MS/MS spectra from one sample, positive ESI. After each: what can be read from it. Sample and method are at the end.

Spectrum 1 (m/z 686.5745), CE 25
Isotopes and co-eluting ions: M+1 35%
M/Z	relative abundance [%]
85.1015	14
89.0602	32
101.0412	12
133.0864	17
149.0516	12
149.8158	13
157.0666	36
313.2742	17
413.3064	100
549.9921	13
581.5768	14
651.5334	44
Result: Small ions: 133.0864 C6H13O3+, 89.0602 C4H9O2+, 85.1015 C6H13+. Possible markers: 133.0864 (polyethylene glycol unit), 89.0602 (polyethylene glycol unit). No confident formula. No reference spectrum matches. Elutes at 169 s.

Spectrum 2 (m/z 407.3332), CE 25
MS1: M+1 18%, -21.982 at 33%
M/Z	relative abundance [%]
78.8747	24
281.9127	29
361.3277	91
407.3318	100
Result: Tentative composition C23H45NNaO3+. The selected precursor is its M+1 isotope peak. Elutes at 233 s.

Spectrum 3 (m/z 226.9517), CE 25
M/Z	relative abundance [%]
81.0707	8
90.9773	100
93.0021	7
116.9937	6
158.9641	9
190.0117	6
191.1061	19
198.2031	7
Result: Reads as salt cluster ion (C3HO4F3Na3+). The spectrum may be mixed. Elutes at 133 s.

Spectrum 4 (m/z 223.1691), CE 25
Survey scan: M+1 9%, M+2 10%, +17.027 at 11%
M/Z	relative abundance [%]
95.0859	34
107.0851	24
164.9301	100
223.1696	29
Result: Tentative composition C14H23O2+. A better scan would help confirm this. Elutes at 269 s.

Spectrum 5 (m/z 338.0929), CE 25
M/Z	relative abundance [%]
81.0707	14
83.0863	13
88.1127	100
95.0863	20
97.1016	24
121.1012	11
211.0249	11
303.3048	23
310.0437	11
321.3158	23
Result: Candidate ion formulas, none certain: C16H15F3N3S+, score 0.90. If right, neutral C16H14F3N3S, [M+H]+. If C16H15F3N3S+: peaks explained: 121.1012 C9H13+, 97.1016 C7H13+, 95.0863 C7H11+, 83.0863 C6H11+, 81.0707 C6H9+. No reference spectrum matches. The spectrum may be mixed. Elutes at 135 s.

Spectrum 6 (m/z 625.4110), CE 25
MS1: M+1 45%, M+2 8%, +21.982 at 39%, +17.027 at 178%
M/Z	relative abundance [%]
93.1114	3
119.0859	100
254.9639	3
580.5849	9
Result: Small ions: 119.0859 C9H11+. Candidate ion formulas, none certain: C38H57O7+, score 0.21. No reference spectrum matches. Elutes at 319 s.

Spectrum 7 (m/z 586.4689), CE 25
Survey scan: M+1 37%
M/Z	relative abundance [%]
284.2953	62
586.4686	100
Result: Candidate ion formulas, none certain: C33H64NO7+, score 0.44. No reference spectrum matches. Elutes at 333 s.

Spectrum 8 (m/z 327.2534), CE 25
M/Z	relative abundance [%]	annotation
79.0441	14
81.0704	16	C6H9+
89.0605	32
95.0862	15	C7H11+
97.1016	16	C7H13+
109.1017	21	C8H13+
127.1119	17	C8H15O+
310.3466	100
327.2534	30	C19H35O4+ precursor
Result: Composition C19H35O4+; not identified further. A better scan would help confirm this. The spectrum may be mixed. Elutes at 135 s.

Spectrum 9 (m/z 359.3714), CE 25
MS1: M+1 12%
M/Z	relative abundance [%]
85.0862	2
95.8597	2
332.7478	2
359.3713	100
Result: Composition C22H48NO2+; not identified further. The selected precursor is its M+1 isotope peak. Elutes at 152 s.

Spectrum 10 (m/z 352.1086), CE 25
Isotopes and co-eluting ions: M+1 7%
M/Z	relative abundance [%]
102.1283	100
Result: Small ions: 102.1283 C6H16N+. Candidate ion formulas, none certain: C9H22NO13+, score 0.60. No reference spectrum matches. Elutes at 306 s.

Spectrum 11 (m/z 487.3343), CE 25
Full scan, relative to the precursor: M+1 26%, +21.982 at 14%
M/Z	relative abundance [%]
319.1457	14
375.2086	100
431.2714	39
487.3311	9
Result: Ion C30H48O3P+, likely [M+H]+ of C30H47O3P; structure open. Elutes at 331 s.

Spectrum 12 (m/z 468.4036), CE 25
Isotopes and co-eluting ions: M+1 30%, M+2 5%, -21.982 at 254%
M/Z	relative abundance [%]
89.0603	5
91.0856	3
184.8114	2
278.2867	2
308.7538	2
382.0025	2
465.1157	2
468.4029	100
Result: Composition C26H55NNaO4+; not identified further. Another ion of the same compound would help confirm this. Elutes at 134 s.

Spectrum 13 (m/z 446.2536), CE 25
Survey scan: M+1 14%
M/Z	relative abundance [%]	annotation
81.0826	9
90.9156	9
90.9215	9
119.0858	100	C9H11+
135.0808	39	C9H11O+
181.1202	11
227.0191	11
258.9329	12
384.3758	22
Result: Tentative composition C25H36NO6+. A better scan would help confirm this. Elutes at 104 s.
Candidates for C25H32O6 [M+NH4]+, with the chance of each: 0.29 Cc1ccc(C2OC(C(O)CO)C3OC(c4ccc(C)c(C)c4)OC(C)C3O2)cc1C; 0.71 none of these

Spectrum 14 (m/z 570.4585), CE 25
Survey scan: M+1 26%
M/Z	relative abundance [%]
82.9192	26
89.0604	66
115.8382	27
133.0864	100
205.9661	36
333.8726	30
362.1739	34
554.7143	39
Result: Composition C29H64NO9+; not identified further. A better scan would help confirm this. Some main peaks are unassigned, so the spectrum may be mixed. Elutes at 231 s.

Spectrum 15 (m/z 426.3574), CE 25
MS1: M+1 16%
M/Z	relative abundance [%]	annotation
85.0291	100	C4H5O2+
140.1385	3
144.1019	4	C7H14NO2+
155.0106	7
247.2432	3
272.1879	4
367.2823	6
426.3579	90	C25H48NO4+ precursor
Result: Composition C25H48NO4+; not identified further. A better scan would help confirm this. Elutes at 113 s.

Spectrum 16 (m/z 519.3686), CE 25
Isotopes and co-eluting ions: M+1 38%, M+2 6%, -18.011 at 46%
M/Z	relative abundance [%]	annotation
81.0343	24	C5H5O+
83.0500	21	C5H7O+
83.0862	22	C6H11+
85.1019	18	C6H13+
95.0861	42	C7H11+
97.1020	24	C7H13+
109.1015	28	C8H13+
111.0449	91	C6H7O2+
119.0862	29	C9H11+
123.1173	18	C9H15+
129.0546	100	C6H9O3+
135.0807	80	C9H11O+
161.0978	16	C11H13O+
239.2373	31	C16H31O+
Result: Tentative composition C31H51O6+. Elutes at 365 s.

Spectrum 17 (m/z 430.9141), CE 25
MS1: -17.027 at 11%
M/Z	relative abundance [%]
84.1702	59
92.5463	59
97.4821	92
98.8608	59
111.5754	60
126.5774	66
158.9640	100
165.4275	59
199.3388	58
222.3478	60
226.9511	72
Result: Likely inorganic or metal-containing ion. A better scan would help confirm this. Elutes at 358 s.

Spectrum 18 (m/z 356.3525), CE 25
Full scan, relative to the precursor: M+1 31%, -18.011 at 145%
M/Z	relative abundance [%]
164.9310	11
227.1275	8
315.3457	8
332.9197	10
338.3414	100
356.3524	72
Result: Tentative composition C22H46NO2+. Elutes at 185 s.

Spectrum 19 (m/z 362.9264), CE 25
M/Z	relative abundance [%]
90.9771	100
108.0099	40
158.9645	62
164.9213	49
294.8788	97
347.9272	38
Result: Likely inorganic or metal-containing ion. Elutes at 379 s.

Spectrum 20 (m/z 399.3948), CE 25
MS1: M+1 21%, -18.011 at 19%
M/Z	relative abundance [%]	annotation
130.0866	100	C6H12NO2+
356.1134	13
399.3950	54	C24H51N2O2+ precursor
Result: Composition C24H51N2O2+; not identified further. A better scan would help confirm this. Elutes at 153 s.

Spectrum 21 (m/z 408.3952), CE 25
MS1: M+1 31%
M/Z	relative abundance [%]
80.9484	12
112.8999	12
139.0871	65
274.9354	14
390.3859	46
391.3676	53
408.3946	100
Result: Losses from the precursor: H2O to 390.3859. Small ions: 139.0871 C7H11N2O+. No confident formula. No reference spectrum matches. Elutes at 161 s.

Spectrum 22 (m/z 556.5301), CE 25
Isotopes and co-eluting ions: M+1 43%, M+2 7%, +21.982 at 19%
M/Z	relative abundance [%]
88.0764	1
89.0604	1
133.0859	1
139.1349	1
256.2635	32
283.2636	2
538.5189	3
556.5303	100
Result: Composition C34H70NO4+; not identified further. Elutes at 392 s.

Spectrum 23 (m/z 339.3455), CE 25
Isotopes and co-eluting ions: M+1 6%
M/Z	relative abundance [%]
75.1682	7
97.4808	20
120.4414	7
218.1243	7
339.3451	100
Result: Composition C22H44NO+; not identified further. The selected precursor is its M+1 isotope peak. Elutes at 136 s.

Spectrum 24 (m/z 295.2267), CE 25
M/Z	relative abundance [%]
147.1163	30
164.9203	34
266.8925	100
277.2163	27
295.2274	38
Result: Tentative composition C18H31O3+. The spectrum may be mixed. Elutes at 146 s.

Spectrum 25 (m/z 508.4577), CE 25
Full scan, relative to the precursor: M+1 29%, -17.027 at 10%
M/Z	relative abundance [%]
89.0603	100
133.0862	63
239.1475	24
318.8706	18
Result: Tentative composition C28H62NO6+. This spectrum alone may not be enough to confirm it. Elutes at 338 s.
Candidates for C28H58O6 [M+NH4]+, with the chance of each: 0.24 2-[2-[2-[2-(2-octadecoxyethoxy)ethoxy]ethoxy]ethoxy]ethanol, CCCCCCCCCCCCCCCCCCOCCOCCOCCOCCOCCO; 0.76 none of these

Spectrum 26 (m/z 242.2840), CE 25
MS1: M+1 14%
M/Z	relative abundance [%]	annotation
80.0386	2
85.1017	13	C6H13+
242.2841	100	C16H36N+ precursor
Result: Composition C16H36N+; not identified further. A better scan would help confirm this. Elutes at 114 s.

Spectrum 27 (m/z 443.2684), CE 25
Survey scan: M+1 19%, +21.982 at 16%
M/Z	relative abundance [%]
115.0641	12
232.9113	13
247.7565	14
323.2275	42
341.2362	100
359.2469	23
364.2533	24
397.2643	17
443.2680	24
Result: Losses from the precursor: CH2O2 to 397.2643. Candidate ion formulas, none certain: C21H39N4O4S+, score 0.47. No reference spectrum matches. Elutes at 246 s.

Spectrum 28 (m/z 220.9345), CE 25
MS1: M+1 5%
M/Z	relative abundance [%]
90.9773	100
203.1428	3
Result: Likely inorganic or metal-containing ion. Elutes at 335 s.

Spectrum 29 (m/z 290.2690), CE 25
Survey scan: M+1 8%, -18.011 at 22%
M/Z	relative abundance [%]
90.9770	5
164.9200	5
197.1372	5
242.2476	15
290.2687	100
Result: Tentative composition C16H36NO3+. A better scan would help confirm this. Elutes at 249 s.

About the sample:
Organism: Homo sapiens
MS platform: Thermo Q Exactive Orbitrap
Sample metadata: material: renal cancer cells; method: positive ion mode; extract: methanol-chloroform lipid extraction; genotype: STBD1 knockdown (shSTBD1); medium: DMEM with 10% fetal bovine serum; strain: RCC4
Study: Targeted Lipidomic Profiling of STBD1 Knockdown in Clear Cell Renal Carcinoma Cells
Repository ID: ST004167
